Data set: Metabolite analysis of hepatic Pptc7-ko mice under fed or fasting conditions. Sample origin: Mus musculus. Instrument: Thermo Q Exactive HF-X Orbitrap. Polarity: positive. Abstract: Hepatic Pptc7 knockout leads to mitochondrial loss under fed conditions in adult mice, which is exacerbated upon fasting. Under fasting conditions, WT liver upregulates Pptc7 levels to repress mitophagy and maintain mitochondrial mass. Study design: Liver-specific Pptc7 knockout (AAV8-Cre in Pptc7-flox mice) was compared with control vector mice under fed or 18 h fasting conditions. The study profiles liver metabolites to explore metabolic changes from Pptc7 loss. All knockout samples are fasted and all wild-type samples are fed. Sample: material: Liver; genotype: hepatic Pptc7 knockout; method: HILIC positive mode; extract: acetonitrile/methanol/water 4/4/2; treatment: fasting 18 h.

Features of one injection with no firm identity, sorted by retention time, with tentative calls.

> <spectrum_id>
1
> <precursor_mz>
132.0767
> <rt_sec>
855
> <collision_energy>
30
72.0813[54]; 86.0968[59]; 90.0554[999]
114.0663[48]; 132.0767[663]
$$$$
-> [M+H]+ of C4H9N3O2, probably Creatine, CN(CC(=O)O)C(=N)N. (p = 0.87).
Peak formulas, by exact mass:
  90.0554 C3H8NO2+ (CH2N2 lost)
  114.0663 C4H8N3O+ (H2O lost)
  132.0767 C4H10N3O2+ (precursor)
Structure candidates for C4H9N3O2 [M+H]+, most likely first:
  Creatine, CN(CC(=O)O)C(=N)N, p=87%
  none of these, p=13%

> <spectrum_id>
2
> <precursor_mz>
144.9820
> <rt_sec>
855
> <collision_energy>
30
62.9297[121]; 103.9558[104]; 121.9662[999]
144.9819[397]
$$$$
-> Reads as inorganic or metal-containing ion. (p = 0.80)

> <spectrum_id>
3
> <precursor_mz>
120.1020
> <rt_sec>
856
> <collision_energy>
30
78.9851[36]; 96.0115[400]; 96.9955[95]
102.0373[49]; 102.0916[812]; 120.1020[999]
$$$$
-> Tentative composition C5H14NO2+. (p = 0.52) The spectrum may be mixed.
Peak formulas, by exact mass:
  102.0916 C5H12NO+ (H2O lost)
  120.1020 C5H14NO2+ (precursor)

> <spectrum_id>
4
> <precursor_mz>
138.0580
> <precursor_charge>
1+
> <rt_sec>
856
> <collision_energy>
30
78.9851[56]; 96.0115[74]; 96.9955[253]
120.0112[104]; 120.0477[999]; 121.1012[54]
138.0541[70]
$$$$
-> Formula candidates: C4H12NO2S+ 0.77. The first would be C4H11NO2S as [M+H]+. Under C4H12NO2S+: peaks explained: 120.0477 C4H10NOS+, 96.0115 CH6NO2S+, 78.9851 CH3O2S+. Mass differences fit H2O to 120.0477.

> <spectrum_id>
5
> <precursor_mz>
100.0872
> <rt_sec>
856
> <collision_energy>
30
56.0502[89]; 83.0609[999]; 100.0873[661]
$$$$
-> Ion C4H10N3+, likely [M+H]+ of C4H9N3; structure open. (p = 0.80).
Peak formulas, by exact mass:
  56.0502 C3H6N+ (CH4N2 lost)
  83.0609 C4H7N2+ (NH3 lost)
  100.0873 C4H10N3+ (precursor)

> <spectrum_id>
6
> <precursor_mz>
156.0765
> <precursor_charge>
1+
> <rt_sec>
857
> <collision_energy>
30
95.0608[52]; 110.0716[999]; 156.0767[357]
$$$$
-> [M+H]+ of C6H9N3O2, probably histidine, NC(Cc1c[nH]cn1)C(=O)O. Class: Carboxylic acids and derivatives. (p = 0.73).
Peak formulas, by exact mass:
  95.0608 C5H7N2+ (CH3NO2 lost)
  110.0716 C5H8N3+ histidine immonium
  156.0767 C6H10N3O2+ (precursor)
Structure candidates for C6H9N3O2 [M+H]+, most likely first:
  histidine, NC(Cc1c[nH]cn1)C(=O)O, p=73%
  none of these, p=27%

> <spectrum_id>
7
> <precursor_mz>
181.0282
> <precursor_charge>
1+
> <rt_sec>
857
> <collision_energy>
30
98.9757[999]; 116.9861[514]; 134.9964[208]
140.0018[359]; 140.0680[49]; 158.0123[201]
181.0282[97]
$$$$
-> Probably not a sample metabolite as such: calcium adduct ion, CaC6H9N2O2+. (p = 0.89)

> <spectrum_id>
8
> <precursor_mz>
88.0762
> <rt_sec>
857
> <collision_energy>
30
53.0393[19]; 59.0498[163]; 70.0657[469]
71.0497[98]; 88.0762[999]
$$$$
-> Ion C4H10NO+, likely [M+H]+ of C4H9NO; structure open. (p = 0.87).
Peak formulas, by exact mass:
  53.0393 C4H5+ (H2O + NH3 lost)
  59.0498 C3H7O+ (CH3N lost)
  70.0657 C4H8N+ (H2O lost)
  71.0497 C4H7O+ (NH3 lost)
  88.0762 C4H10NO+ (precursor)
Structure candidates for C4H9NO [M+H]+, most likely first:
  3-aminobut-3-en-2-ol, C=C(N)C(C)O, p=12%
  1-aminobut-3-en-1-ol, C=CCC(N)O, p=4%
  2-methylazetidin-2-ol, CC1(O)CCN1, p=4%
  none of these, p=80%

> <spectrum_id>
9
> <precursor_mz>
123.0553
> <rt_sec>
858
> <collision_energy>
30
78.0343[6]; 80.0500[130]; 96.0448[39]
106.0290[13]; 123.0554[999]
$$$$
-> [M+H]+ of C6H6N2O; best candidate, uncertain: Nicotinamide, NC(=O)c1cccnc1. Class: Pyridines and derivatives. (p = 0.65).
Peak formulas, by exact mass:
  78.0343 C5H4N+ (CH3NO lost)
  80.0500 C5H6N+ (HNCO lost)
  96.0448 C5H6NO+ (HCN lost)
  106.0290 C6H4NO+ (NH3 lost)
  123.0554 C6H7N2O+ (precursor)
Structure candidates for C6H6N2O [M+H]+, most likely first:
  Nicotinamide, NC(=O)c1cccnc1, p=65%
  none of these, p=35%

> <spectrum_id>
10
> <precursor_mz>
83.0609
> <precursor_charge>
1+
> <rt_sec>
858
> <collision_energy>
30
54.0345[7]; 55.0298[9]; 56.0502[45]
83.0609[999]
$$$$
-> Tentative composition C4H7N2+. Class: Azoles. (p = 0.83).
Peak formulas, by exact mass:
  54.0345 C3H4N+ (CH3N lost)
  55.0298 C2H3N2+ (C2H4 lost)
  56.0502 C3H6N+ (HCN lost)
  83.0609 C4H7N2+ (precursor)
Structure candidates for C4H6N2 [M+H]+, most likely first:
  Fomepizole, Cc1cn[nH]c1, p=32%
  4-methylimidazole, Cc1cnc[nH]1, p=12%
  1-Methylimidazole, Cn1ccnc1, p=4%
  2-Methylimidazole, Cc1ncc[nH]1, p=4%
  none of these, p=48%

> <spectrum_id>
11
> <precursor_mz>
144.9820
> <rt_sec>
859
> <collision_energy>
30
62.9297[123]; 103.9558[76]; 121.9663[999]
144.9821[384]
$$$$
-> Reads as inorganic or metal-containing ion. (p = 0.80)

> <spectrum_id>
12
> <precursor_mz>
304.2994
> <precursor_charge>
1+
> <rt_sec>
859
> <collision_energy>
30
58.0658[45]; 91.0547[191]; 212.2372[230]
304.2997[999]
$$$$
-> [M]+ of C21H38N; a weak lead is Benzododecinium, CCCCCCCCCCCC[N+](C)(C)Cc1ccccc1 or something close to it. (p = 0.52).
Peak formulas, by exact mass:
  58.0658 C3H8N+
  91.0547 C7H7+
  212.2372 C14H30N+ (C7H8 lost)
  304.2997 C21H38N+ (precursor)
Structure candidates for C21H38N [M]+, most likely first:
  Benzododecinium, CCCCCCCCCCCC[N+](C)(C)Cc1ccccc1, p=52%
  none of these, p=48%

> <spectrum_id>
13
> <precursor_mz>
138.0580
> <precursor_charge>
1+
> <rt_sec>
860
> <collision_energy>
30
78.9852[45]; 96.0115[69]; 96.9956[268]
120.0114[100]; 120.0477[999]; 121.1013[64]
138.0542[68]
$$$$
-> Formula candidates: C4H12NO2S+ 0.78. The first would be C4H11NO2S as [M+H]+. Under C4H12NO2S+: fragments: 120.0477 C4H10NOS+, 96.0115 CH6NO2S+, 78.9852 CH3O2S+. Mass differences fit H2O to 120.0477.

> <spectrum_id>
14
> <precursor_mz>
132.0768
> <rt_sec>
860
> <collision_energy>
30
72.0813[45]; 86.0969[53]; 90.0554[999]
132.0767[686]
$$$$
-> [M+H]+ of C4H9N3O2, probably Creatine, CN(CC(=O)O)C(=N)N. Class: Carboxylic acids and derivatives. (p = 0.87).
Peak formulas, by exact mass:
  90.0554 C3H8NO2+ (CH2N2 lost)
  132.0767 C4H10N3O2+ (precursor)
Structure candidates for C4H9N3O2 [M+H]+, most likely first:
  Creatine, CN(CC(=O)O)C(=N)N, p=87%
  none of these, p=13%

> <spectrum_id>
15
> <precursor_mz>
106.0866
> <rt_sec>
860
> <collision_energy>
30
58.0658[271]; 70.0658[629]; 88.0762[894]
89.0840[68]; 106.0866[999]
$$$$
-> [M+H]+ of C4H11NO2; best candidate, uncertain: Diethanolamine, OCCNCCO. (p = 0.62).
Peak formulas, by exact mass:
  58.0658 C3H8N+ (CH4O2 lost)
  70.0658 C4H8N+ (2 H2O lost)
  88.0762 C4H10NO+ (H2O lost)
  106.0866 C4H12NO2+ (precursor)
Structure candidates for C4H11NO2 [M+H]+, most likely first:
  Diethanolamine, OCCNCCO, p=62%
  none of these, p=38%

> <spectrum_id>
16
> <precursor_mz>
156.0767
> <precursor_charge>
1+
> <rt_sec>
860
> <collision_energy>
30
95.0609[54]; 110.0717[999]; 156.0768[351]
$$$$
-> [M+H]+ of C6H9N3O2, probably histidine, NC(Cc1c[nH]cn1)C(=O)O. (p = 0.73).
Peak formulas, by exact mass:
  95.0609 C5H7N2+ (CH3NO2 lost)
  110.0717 C5H8N3+ histidine immonium
  156.0768 C6H10N3O2+ (precursor)
Structure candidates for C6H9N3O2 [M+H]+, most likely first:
  histidine, NC(Cc1c[nH]cn1)C(=O)O, p=73%
  none of these, p=27%

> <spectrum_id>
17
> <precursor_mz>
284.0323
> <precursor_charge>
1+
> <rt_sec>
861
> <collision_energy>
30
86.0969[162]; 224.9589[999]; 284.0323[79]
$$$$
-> Formula candidates: C6H16NNaO6PS+ 0.12. Mass differences fit C3H9N to 224.9589.

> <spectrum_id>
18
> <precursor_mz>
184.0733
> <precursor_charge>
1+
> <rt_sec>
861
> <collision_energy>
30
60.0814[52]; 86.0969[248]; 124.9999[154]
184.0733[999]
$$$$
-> [M]+ of C5H15NO4P; best candidate, uncertain: Phosphocholine, C[N+](C)(C)CCOP(=O)([O-])O. (p = 0.68).
Peak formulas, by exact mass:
  60.0814 C3H10N+
  86.0969 C5H12N+ (H3PO4 lost)
  124.9999 C2H6O4P+ (C3H9N lost)
  184.0733 C5H15NO4P+ (precursor)
Structure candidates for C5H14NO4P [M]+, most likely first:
  Phosphocholine, C[N+](C)(C)CCOP(=O)([O-])O, p=68%
  none of these, p=32%

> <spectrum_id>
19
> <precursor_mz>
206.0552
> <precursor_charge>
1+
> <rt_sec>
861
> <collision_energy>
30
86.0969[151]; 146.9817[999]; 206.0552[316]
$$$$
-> [M+Na]+ of C5H14NO4P, probably Phosphocholine, C[N+](C)(C)CCOP(=O)([O-])O. (p = 0.74).
Peak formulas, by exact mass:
  86.0969 C5H12N+
  146.9817 C2H5NaO4P+ (C3H9N lost)
  206.0552 C5H14NNaO4P+ (precursor)
Structure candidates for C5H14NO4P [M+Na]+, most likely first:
  Phosphocholine, C[N+](C)(C)CCOP(=O)([O-])O, p=74%
  none of these, p=26%

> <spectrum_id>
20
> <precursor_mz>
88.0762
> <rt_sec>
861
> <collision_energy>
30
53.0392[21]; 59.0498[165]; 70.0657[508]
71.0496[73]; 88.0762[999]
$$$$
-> Ion C4H10NO+, likely [M+H]+ of C4H9NO; structure open. (p = 0.87).
Peak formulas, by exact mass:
  53.0392 C4H5+ (H2O + NH3 lost)
  59.0498 C3H7O+ (CH3N lost)
  70.0657 C4H8N+ (H2O lost)
  71.0496 C4H7O+ (NH3 lost)
  88.0762 C4H10NO+ (precursor)
Structure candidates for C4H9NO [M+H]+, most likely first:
  3-aminobut-3-en-2-ol, C=C(N)C(C)O, p=12%
  1-aminobut-3-en-1-ol, C=CCC(N)O, p=4%
  2-methylazetidin-2-ol, CC1(O)CCN1, p=4%
  none of these, p=80%

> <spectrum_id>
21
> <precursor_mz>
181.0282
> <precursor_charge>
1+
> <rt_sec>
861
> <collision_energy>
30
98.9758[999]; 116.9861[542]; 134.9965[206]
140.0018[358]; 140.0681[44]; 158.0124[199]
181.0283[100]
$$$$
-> Probably not a sample metabolite as such: calcium adduct ion, CaC6H9N2O2+. (p = 0.89)

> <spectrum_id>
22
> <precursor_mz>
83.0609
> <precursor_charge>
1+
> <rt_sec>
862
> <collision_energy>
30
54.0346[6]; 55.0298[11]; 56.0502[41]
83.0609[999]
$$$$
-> Tentative composition C4H7N2+. (p = 0.83).
Peak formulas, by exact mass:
  54.0346 C3H4N+ (CH3N lost)
  55.0298 C2H3N2+ (C2H4 lost)
  56.0502 C3H6N+ (HCN lost)
  83.0609 C4H7N2+ (precursor)
Structure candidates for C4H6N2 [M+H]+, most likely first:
  Fomepizole, Cc1cn[nH]c1, p=32%
  4-methylimidazole, Cc1cnc[nH]1, p=12%
  1-Methylimidazole, Cn1ccnc1, p=4%
  2-Methylimidazole, Cc1ncc[nH]1, p=4%
  none of these, p=48%
